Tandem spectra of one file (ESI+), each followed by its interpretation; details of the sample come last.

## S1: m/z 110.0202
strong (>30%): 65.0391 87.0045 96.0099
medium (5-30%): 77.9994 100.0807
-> Probably not a sample metabolite as such: magnesium adduct ion, MgC2H4N3O+. This scan alone may not settle the call. Confidence 0.90. RT 59 s. Collision energy 57.

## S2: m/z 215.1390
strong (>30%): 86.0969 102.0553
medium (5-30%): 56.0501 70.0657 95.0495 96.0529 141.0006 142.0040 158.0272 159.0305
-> Likely formula C10H18N2O3 ([M+H]+, ion C10H19N2O3+). Confidence 0.76. The spectrum may be mixed. RT 61 s. Collision energy 57.
Fragment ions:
- 56.0501 = C3H6N+ (C7H13NO3 lost)
- 70.0657 = C4H8N+ (C6H11NO3 lost)
- 86.0969 = C5H12N+ (C5H7NO3 lost)
- 95.0495 = C6H7O+ (C4H12N2O2 lost)
- 102.0553 = C4H8NO2+ (C6H11NO lost)

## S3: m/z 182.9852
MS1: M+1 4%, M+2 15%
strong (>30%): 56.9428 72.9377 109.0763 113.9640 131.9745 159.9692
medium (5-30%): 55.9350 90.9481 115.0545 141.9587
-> Reads as inorganic or metal-containing ion. Confidence 0.80. RT 59 s. Collision energy 57.

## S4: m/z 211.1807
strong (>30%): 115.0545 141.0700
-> Ion formula C12H23N2O+; adduct and structure open. Another ion of the same compound would help confirm this. The spectrum may be mixed. RT 60 s. Collision energy 57.

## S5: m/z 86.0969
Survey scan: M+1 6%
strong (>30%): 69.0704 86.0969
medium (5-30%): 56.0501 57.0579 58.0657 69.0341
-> Losses from the precursor: NH3 to 69.0704, C2H4 to 58.0657. Small ions: 69.0704 C5H9+, 58.0657 C3H8N+, 56.0501 C3H6N+. RT 58 s. Collision energy 57.

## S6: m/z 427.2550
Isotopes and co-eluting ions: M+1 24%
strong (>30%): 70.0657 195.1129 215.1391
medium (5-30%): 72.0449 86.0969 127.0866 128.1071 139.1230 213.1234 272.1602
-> Likely formula C20H34N4O6 ([M+H]+, ion C20H35N4O6+). Likely class: Polypeptides. Confidence 0.89. RT 59 s. Collision energy 57.
Fragment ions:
- 70.0657 = C4H8N+
- 72.0449 = C3H6NO+
- 86.0969 = C5H12N+
- 127.0866 = C6H11N2O+
- 128.1071 = C7H14NO+
- 139.1230 = C8H15N2+
- 195.1129 = C10H15N2O2+
- 213.1234 = C10H17N2O3+
- 215.1391 = C10H19N2O3+
Ranked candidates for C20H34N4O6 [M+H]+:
- CC(=O)NC(CC(C)C)C(=O)NCC(=O)N1CCCC1C(=O)NC(C(=O)O)C(C)C (in silico): 0.12
- other: 0.88

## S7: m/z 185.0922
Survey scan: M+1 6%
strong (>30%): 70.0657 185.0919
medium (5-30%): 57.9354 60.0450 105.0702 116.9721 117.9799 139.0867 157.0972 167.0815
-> [M+H]+ of C8H12N2O3; a weak lead is O=C1NC(CO)C(=O)N2CCCC12 or something close to it. Confidence 0.59. RT 58 s. Collision energy 57.
Fragment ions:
- 60.0450 = C2H6NO+ (C6H7NO2 lost)
- 70.0657 = C4H8N+ (C4H5NO3 lost)
- 139.0867 = C7H11N2O+ (CH2O2 lost)
- 157.0972 = C7H13N2O2+ (CO lost)
- 167.0815 = C8H11N2O2+ (H2O lost)
- 185.0919 = C8H13N2O3+ precursor
Ranked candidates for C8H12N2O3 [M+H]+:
- O=C1NC(CO)C(=O)N2CCCC12: 0.59
- O=C1C(CO)NC(=O)N2CCCC12: 0.06
- other: 0.35

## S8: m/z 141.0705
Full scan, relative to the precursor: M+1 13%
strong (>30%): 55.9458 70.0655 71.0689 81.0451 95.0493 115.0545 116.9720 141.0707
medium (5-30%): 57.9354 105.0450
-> Small ions: 115.0545 C9H7+. RT 60 s. Collision energy 57.

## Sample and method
Instrument: Thermo Q Exactive HF hybrid Orbitrap
Dose: 20 µM
Material: bacterial growth medium
Medium: Brain Heart Infusion
Run type: medium control
Treatment: Naphazolinehydrochloride
Sample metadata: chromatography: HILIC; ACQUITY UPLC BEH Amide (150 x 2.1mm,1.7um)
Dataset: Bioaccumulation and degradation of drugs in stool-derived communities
